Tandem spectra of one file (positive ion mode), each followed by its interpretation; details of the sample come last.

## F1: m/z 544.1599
> 30 %:
493.1156 [C29H19NO7+•]; 507.1306 [C30H21NO7+•]; 508.1376 [C30H22NO7+ loss of 2 H2O]; 525.1415 [C30H23NO8+•]; 526.1490 [C30H24NO8+ loss of H2O]; 544.1603 [precursor]
10–30 %:
509.1416; 527.1547
≤ 10 %:
134.0449 [C4H8NO4+]; 480.1453 [C29H22NO6+ loss of CH2O2 + H2O]; 490.1282 [C30H20NO6+ loss of 3 H2O]; 494.1184; 510.1153; 511.1256
Result: Tentative composition C30H26NO9+. It comes off at 6.4 min.

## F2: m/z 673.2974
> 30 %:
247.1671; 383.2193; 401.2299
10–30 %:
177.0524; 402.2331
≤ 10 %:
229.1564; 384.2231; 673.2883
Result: Tentative composition C34H45N2O12+. This ion alone may not settle the call. It comes off at 6.6 min.

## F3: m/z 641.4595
> 30 %:
72.0809 [C4H10N+]; 86.0965 [C5H12N+]; 295.2017 [C16H27N2O3+]; 408.2860 [C22H38N3O4+]; 596.4017 [C30H54N5O7+ loss of C2H7N]
10–30 %:
185.1288 [C9H17N2O2+]; 189.1236 [C8H17N2O3+]; 213.1597 [C11H21N2O2+]; 267.2068 [C15H27N2O2+]; 313.2121 [C16H29N2O4+]; 426.2964 [C22H40N3O5+]; 479.3227 [C25H43N4O5+]; 497.3329 [C25H45N4O6+]
≤ 10 %:
401.2761 [C19H37N4O5+]
Result: C32H61N6O7+; most likely C32H57N5O7 as [M+NH4]+. No structure assigned. Likely class: Peptidomimetics. It comes off at 6.0 min.

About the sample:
Organism or sample type: Alternaria
Instrument: Q Exactive
Method: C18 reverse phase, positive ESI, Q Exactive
Extract: ethyl acetate
Material: fungal culture extract
Time: 3 weeks
Title: Chemical and Genetic Fungal Diversity
